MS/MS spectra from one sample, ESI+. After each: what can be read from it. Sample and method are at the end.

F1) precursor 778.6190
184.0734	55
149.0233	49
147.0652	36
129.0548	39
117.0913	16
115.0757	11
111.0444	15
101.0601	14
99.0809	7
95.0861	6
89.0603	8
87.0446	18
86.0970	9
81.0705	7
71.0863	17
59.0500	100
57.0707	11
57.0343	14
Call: Low-mass fragments fit 89.0603 C4H9O2+, 87.0446 C4H7O2+, 86.0970 C5H12N+, 81.0705 C6H9+, 71.0863 C5H11+, 59.0500 C3H7O+, 57.0707 C4H9+, 57.0343 C3H5O+. Eluted at 3280 s.

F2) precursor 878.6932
310.2820	14
309.2786	64	C20H37O2+
283.2631	8	C18H35O2+
255.2318	5	C16H31O2+
228.2040	14
227.2005	100	C14H27O2+
95.0861	6	C7H11+
89.0603	5
87.0447	4	C4H7O2+
83.0862	4	C6H11+
81.0705	5	C6H9+
69.0706	4	C5H9+
Call: Likely formula C48H92O12 ([M+NH4]+, ion C48H96NO12+). Eluted at 3086 s.
Chance of each structure for C48H92O12 [M+NH4]+: CCCCCCCCC=CCCCCCCCC(=O)OCCOCCOCCOCCOCCOCCOCCOCCOCCOC(=O)CCCCCCCCCCC (in silico) (0.21); none of these (0.79)

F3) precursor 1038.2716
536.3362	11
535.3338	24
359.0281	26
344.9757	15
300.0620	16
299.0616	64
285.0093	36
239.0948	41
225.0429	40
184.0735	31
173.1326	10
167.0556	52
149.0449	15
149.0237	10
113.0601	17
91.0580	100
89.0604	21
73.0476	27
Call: Likely siloxane background ion. Eluted at 3248 s.

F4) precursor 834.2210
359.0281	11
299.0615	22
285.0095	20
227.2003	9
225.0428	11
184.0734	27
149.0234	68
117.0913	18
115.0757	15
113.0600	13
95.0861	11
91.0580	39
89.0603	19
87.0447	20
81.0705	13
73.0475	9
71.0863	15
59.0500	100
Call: Likely siloxane background ion. Eluted at 3222 s.

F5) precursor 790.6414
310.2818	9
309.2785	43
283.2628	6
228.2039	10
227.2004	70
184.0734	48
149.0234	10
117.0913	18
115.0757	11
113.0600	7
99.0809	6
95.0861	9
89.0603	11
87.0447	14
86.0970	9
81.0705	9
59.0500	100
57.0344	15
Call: Low-mass fragments fit 89.0603 C4H9O2+, 87.0447 C4H7O2+, 86.0970 C5H12N+, 81.0705 C6H9+, 59.0500 C3H7O+, 57.0344 C3H5O+. Eluted at 3185 s.

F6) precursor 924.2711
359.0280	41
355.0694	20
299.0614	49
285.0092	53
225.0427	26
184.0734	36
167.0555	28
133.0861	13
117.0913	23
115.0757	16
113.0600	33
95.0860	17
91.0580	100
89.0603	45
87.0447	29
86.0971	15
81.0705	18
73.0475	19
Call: Likely siloxane background ion. Eluted at 3182 s.

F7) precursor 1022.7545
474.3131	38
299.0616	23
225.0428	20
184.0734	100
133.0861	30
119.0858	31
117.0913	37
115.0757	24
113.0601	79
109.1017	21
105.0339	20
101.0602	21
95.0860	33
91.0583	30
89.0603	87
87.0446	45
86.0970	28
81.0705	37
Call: Low-mass fragments fit 89.0603 C4H9O2+, 87.0446 C4H7O2+, 86.0970 C5H12N+, 81.0705 C6H9+. Often a marker: 89.0603 (polyethylene glycol unit); isomers are possible. Eluted at 3094 s.

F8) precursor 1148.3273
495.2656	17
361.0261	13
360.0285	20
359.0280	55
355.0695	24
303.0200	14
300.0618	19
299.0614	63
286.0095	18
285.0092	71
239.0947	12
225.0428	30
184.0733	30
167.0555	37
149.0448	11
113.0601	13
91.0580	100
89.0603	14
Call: Likely siloxane background ion. Eluted at 3355 s.

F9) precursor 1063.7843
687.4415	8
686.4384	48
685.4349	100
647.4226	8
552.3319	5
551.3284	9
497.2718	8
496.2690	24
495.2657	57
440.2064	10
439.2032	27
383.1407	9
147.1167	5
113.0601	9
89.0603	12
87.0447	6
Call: Low-mass fragments fit 89.0603 C4H9O2+, 87.0447 C4H7O2+. Eluted at 3306 s.

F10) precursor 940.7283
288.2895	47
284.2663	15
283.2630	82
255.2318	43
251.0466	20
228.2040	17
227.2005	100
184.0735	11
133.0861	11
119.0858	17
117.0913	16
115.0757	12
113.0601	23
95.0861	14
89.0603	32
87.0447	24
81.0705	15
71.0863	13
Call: Low-mass fragments fit 89.0603 C4H9O2+, 87.0447 C4H7O2+, 81.0705 C6H9+, 71.0863 C5H11+. Often a marker: 89.0603 (polyethylene glycol unit); isomers are possible. Eluted at 3058 s.

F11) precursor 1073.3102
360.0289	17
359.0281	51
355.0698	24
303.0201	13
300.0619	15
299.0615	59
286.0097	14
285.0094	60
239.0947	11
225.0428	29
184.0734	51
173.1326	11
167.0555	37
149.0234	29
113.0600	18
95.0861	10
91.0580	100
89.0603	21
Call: Likely siloxane background ion. Eluted at 3247 s.

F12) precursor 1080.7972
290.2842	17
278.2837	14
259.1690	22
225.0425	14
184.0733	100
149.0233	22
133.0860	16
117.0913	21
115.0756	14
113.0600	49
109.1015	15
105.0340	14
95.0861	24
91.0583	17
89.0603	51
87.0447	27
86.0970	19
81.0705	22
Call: Low-mass fragments fit 89.0603 C4H9O2+, 87.0447 C4H7O2+, 86.0970 C5H12N+, 81.0705 C6H9+. Often a marker: 89.0603 (polyethylene glycol unit); isomers are possible. Eluted at 3130 s.

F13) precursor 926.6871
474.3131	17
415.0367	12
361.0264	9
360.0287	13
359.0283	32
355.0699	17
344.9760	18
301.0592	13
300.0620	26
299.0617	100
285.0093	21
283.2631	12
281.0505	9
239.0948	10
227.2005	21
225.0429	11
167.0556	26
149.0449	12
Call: Likely siloxane background ion. Eluted at 3101 s.

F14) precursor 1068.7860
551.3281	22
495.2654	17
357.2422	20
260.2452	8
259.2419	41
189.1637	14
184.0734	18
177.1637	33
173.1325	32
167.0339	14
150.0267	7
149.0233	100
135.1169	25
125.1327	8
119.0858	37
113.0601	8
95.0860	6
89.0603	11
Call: Low-mass fragments fit 125.1327 C9H17+, 89.0603 C4H9O2+. Eluted at 3275 s.

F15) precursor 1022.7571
299.0618	19
278.2839	42	C19H36N+
259.1689	28	C17H23O2+
225.0426	20
184.0732	21
133.0861	32
119.0858	29	C9H11+
117.0912	36	C6H13O2+
115.0756	26	C6H11O2+
113.0600	87	C6H9O2+
105.0340	24	C7H5O+
101.0603	21	C5H9O2+
95.0860	28	C7H11+
91.0584	27
89.0603	100	C4H9O2+
87.0446	44	C4H7O2+
81.0705	39	C6H9+
73.0291	22	C3H5O2+
Call: Best ion formula, uncertain: C51H108NO18+. The call may need more than this one scan. Eluted at 3037 s.

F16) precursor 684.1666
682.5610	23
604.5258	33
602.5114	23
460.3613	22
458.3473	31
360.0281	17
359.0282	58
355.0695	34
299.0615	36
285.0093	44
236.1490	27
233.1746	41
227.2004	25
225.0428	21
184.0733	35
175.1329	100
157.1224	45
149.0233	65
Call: Likely siloxane background ion. Eluted at 3093 s.

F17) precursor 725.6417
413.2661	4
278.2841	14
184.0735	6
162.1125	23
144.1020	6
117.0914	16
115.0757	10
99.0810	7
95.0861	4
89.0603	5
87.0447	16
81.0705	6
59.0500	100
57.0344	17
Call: Low-mass fragments fit 89.0603 C4H9O2+, 87.0447 C4H7O2+, 81.0705 C6H9+, 59.0500 C3H7O+, 57.0344 C3H5O+. Ranked ion formulas (unconfirmed): C43H85N2O6+, score 0.28. Eluted at 3226 s.

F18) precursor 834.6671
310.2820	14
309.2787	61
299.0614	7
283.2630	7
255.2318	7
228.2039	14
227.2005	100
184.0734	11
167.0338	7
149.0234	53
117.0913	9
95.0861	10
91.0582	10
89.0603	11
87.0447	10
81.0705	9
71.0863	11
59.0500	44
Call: Low-mass fragments fit 89.0603 C4H9O2+, 87.0447 C4H7O2+, 81.0705 C6H9+, 71.0863 C5H11+, 59.0500 C3H7O+. Eluted at 3146 s.

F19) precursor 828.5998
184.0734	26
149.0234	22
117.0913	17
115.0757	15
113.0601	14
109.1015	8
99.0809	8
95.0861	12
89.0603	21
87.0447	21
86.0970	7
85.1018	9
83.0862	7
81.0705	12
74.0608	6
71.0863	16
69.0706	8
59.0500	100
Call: Low-mass fragments fit 89.0603 C4H9O2+, 87.0447 C4H7O2+, 86.0970 C5H12N+, 85.1018 C6H13+, 83.0862 C6H11+, 81.0705 C6H9+, 74.0608 C3H8NO+, 71.0863 C5H11+, 69.0706 C5H9+, 59.0500 C3H7O+. Often a marker: 89.0603 (polyethylene glycol unit); isomers are possible. Eluted at 3222 s.

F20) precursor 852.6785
284.2663	18
283.2629	96	C18H35O2+
255.2318	14	C16H31O2+
228.2038	15
227.2005	100	C14H27O2+
Call: Likely formula C46H90O12 ([M+NH4]+, ion C46H94NO12+). Likely class: Glycerolipids. This scan alone may not settle the call. Eluted at 3101 s.
Chance of each structure for C46H90O12 [M+NH4]+: CCCCCCCCCCCCCCCC(=O)OCCOCCOCCOCCOCCOCCOCCOCCOCCOC(=O)CCCCCCCCCCC (0.39); CCCCCCCCCCCCCC(=O)OCCOCCOCCOCCOCCOCCOCCOCCOCCOC(=O)CCCCCCCCCCCCC (in silico) (0.05); none of these (0.56)

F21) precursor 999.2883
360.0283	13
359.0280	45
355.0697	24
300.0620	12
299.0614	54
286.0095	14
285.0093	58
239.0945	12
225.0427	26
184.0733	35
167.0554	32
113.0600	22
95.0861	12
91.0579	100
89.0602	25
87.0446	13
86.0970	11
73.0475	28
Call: Likely siloxane background ion. Eluted at 3236 s.

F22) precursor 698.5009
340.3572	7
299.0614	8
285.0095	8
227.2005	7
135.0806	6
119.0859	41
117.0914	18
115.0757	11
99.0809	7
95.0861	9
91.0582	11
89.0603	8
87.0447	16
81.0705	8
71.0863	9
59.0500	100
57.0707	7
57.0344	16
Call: Low-mass fragments fit 89.0603 C4H9O2+, 87.0447 C4H7O2+, 81.0705 C6H9+, 71.0863 C5H11+, 59.0500 C3H7O+, 57.0707 C4H9+, 57.0344 C3H5O+. Ranked ion formulas (unconfirmed): C42H68NO7+, score 0.16. Eluted at 3113 s.

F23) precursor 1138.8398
299.0618	9
278.2836	7	C19H36N+
225.0430	8
184.0733	21
149.0233	9
133.0860	10
119.0858	100	C9H11+
117.0912	10	C6H13O2+
115.0756	8	C6H11O2+
113.0600	31	C6H9O2+
109.1016	8	C8H13+
105.0340	8	C7H5O+
101.0602	6	C5H9O2+
95.0861	12	C7H11+
89.0603	31	C4H9O2+
87.0447	14	C4H7O2+
86.0970	7
81.0705	12	C6H9+
Call: Best ion formula, uncertain: C57H120NO20+. The call may need more than this one scan. Eluted at 3054 s.
Chance of each structure for C57H116O20 [M+NH4]+: CC(O)COC(C)COC(C)COC(C)COC(C)COC(C)COC(C)COC(C)COC(C)COC(C)COC(C)COC(C)COC(C)COC(C)COC(C)COC(C)COC(C)COC(C)COC(C)CO (0.30); none of these (0.70)

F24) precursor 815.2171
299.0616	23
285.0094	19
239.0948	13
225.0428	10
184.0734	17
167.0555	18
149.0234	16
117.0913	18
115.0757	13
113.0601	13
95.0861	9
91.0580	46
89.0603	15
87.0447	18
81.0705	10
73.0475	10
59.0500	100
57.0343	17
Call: Low-mass fragments fit 89.0603 C4H9O2+, 87.0447 C4H7O2+, 81.0705 C6H9+, 59.0500 C3H7O+, 57.0343 C3H5O+. Often a marker: 89.0603 (polyethylene glycol unit); isomers are possible. Eluted at 3238 s.

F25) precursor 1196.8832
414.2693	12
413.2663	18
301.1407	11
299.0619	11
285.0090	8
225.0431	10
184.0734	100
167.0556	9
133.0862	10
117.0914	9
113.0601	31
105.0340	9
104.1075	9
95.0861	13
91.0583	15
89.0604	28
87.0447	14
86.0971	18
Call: Low-mass fragments fit 104.1075 C5H14NO+, 89.0604 C4H9O2+, 87.0447 C4H7O2+, 86.0971 C5H12N+. Often a marker: 89.0604 (polyethylene glycol unit); isomers are possible. Eluted at 3240 s.

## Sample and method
Organism: Theonella swinhoei
MS platform: Q Exactive
Run details: strain: yellow chemotype
Dataset: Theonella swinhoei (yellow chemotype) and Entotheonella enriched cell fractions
